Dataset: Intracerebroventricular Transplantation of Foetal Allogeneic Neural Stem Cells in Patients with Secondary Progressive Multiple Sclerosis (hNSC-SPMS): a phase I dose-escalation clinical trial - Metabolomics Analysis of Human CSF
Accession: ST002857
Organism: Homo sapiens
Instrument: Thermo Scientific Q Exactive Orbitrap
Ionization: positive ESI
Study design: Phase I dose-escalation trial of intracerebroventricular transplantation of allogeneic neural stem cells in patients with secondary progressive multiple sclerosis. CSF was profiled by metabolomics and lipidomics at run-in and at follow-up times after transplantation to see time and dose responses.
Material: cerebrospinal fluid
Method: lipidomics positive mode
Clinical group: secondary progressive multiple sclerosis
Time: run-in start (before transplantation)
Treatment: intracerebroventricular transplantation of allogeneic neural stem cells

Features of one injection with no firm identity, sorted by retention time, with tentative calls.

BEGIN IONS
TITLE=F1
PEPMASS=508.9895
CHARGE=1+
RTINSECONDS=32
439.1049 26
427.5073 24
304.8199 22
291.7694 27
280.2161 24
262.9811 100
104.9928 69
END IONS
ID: [M+H]+ of C10H15N4O14P3; best candidate, uncertain: Inosine triphosphate, O=c1nc[nH]c2c1ncn2C1OC(COP(=O)(O)OP(=O)(O)OP(=O)(O)O)C(O)C1O. (p = 0.61).
Structure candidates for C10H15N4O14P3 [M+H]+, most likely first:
- Inosine triphosphate, O=c1nc[nH]c2c1ncn2C1OC(COP(=O)(O)OP(=O)(O)OP(=O)(O)O)C(O)C1O: 0.61
- other: 0.39

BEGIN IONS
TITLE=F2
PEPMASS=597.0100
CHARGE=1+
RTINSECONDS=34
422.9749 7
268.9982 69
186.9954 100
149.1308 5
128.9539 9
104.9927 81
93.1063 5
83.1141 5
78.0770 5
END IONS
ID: Reads as salt cluster ion (C14H21O14Na8+). (p = 0.92)

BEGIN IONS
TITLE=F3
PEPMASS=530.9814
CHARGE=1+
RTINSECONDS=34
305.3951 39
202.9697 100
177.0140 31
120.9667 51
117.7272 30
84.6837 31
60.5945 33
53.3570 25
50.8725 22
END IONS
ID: Reads as inorganic or metal-containing ion. A better scan would help confirm this. (p = 0.78)

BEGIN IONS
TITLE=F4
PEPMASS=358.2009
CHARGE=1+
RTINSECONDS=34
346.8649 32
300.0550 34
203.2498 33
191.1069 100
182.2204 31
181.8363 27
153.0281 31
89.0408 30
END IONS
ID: Best ion formula, uncertain: C21H28NO4+. Much of the strong signal is not assigned to this ion.

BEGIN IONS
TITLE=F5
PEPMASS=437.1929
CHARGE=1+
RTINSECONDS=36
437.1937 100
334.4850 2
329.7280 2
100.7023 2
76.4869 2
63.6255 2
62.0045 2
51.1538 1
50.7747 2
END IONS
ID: Best ion formula, uncertain: C24H30NaO6+. A better scan would help confirm this.

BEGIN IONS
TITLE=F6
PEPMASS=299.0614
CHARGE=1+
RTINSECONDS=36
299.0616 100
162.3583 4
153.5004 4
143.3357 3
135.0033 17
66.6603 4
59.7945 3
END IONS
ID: Best ion formula, uncertain: C12H16N2O3PS+. A better scan would help confirm this.

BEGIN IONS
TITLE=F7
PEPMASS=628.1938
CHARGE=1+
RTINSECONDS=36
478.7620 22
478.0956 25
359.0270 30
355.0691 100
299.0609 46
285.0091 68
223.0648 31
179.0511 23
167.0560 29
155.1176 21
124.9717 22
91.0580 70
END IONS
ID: Reads as siloxane background ion. (p = 0.95)

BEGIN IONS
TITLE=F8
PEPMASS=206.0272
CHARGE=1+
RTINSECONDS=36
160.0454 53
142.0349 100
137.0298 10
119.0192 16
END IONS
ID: Reads as magnesium adduct ion (MgC5H10O7+). (p = 0.63)

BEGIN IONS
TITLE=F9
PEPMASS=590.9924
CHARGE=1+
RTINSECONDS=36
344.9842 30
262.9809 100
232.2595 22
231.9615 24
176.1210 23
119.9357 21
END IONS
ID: Reads as inorganic or metal-containing ion. (p = 0.65)

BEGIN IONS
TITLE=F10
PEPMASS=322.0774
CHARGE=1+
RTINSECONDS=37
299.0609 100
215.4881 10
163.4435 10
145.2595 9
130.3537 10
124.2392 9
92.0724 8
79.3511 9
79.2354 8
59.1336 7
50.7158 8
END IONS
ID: Reads as siloxane background ion. A better scan would help confirm this. (p = 0.93)

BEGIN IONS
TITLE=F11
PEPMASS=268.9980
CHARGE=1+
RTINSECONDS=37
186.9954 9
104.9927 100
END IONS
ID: Reads as salt cluster ion (C6H9O6Na4+). (p = 0.97)

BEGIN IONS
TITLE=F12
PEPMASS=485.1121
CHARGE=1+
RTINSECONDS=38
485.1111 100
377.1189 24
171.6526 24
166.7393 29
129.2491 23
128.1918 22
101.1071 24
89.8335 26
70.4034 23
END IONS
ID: Composition C23H21F3N2NaO3S+; not identified further. This ion alone may not settle the call.

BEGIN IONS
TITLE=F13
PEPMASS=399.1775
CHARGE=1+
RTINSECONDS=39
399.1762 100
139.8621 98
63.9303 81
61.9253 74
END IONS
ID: Best ion formula, uncertain: C21H28NaO6+. This ion alone may not settle the call. Much of the strong signal is not assigned to this ion.

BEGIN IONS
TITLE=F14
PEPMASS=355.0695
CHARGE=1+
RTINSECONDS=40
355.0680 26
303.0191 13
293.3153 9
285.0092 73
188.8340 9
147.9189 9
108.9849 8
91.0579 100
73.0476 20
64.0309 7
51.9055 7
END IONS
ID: Reads as siloxane background ion. (p = 0.95)

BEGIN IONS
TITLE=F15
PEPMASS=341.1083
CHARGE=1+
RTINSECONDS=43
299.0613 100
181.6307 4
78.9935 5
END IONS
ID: Reads as siloxane background ion. A better scan would help confirm this. (p = 0.93)
